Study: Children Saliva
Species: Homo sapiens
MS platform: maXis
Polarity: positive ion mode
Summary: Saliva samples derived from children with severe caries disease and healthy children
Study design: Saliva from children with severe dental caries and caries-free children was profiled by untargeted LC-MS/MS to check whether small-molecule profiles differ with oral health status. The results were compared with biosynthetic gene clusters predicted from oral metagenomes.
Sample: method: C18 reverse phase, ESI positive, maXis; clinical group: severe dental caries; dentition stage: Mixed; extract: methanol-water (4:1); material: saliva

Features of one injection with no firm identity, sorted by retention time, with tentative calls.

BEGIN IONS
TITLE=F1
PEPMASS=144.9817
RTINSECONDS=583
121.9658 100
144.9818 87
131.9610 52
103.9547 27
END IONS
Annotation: Reads as inorganic or metal-containing ion. Confidence 0.80.

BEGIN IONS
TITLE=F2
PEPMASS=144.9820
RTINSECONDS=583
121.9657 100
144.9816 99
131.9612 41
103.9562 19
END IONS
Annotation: Reads as inorganic or metal-containing ion. Confidence 0.80.

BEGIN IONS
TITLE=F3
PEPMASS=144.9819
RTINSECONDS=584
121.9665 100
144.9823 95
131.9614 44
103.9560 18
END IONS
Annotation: Reads as inorganic or metal-containing ion. Confidence 0.80.

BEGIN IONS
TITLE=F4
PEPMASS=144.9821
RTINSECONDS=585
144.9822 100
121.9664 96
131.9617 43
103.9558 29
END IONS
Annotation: Reads as inorganic or metal-containing ion. Confidence 0.80.

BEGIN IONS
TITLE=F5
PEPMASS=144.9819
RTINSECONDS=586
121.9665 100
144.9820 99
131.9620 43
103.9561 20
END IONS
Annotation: Reads as inorganic or metal-containing ion. Confidence 0.80.

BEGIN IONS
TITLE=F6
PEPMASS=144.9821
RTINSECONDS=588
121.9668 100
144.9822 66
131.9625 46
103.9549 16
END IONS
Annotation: Probably not a sample metabolite as such: iron adduct ion, FeC3H7NO2+. A better scan would help confirm this. Confidence 0.76.

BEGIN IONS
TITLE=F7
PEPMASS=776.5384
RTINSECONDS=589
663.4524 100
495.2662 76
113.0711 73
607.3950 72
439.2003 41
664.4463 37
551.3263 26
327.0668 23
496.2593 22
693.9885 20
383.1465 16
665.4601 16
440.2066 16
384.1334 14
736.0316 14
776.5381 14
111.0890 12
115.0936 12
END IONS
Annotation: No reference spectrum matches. Formula: undetermined. By mass alone: 113.0711 C5H9N2O+.

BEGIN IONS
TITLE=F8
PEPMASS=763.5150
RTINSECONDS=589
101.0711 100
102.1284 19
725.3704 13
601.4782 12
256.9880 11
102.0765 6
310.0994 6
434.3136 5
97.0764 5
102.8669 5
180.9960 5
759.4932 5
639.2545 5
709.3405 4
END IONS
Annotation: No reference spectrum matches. Formula: undetermined. By mass alone: 102.1284 C6H16N+, 101.0711 C4H9N2O+, 97.0764 C5H9N2+.
